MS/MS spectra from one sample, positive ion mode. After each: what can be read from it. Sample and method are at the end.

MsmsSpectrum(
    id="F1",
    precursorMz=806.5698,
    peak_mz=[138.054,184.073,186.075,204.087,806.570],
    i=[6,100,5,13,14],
    label=["C7H8NO2+","C5H15NO4P+","","C8H14NO5+","C46H81NO8P+ precursor"]
)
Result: C46H81NO8P+; most likely C46H80NO8P as [M+H]+. No structure assigned. Estimated probability 0.91. RT = 20.4 min

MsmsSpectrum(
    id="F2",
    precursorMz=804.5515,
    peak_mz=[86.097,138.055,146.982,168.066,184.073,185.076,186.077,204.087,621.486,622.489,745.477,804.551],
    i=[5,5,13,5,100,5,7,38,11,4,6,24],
    label=["C5H12N+","C7H8NO2+","","C8H10NO3+","C5H15NO4P+","","","C8H14NO5+","","","","C46H79NO8P+ precursor"]
)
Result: Likely the lipid PC 38:7 (C46H78NO8P, [M+H]+). Estimated probability 0.90. RT = 21.7 min

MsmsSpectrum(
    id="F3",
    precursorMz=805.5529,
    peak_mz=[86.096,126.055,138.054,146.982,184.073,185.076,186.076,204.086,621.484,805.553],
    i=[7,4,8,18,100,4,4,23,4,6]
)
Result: Likely the lipid PC 38:7 (C46H78NO8P, [M+H]+). What was isolated is the M+1 isotope of that ion. Estimated probability 0.71. RT = 21.8 min

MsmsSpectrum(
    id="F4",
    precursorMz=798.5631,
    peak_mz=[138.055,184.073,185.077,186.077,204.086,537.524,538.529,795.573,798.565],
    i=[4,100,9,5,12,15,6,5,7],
    label=["C7H8NO2+","C5H15NO4P+","","","C8H14NO5+","C35H69O3+","","","C44H81NO9P+ precursor"]
)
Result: C44H81NO9P+; most likely C44H80NO9P as [M+H]+. No structure assigned. Estimated probability 0.81. RT = 24.4 min

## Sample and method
Sample origin: Ianthella (sponge)
Study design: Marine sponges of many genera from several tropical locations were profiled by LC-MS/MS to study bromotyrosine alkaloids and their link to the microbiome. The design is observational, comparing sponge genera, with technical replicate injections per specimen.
Sample metadata: material: frozen sponge tissue; method: C18 reversed phase, positive ESI, Bruker ImpactII Qq-TOF; setting: Guam; extract: dichloromethane-methanol (1:1)
Study: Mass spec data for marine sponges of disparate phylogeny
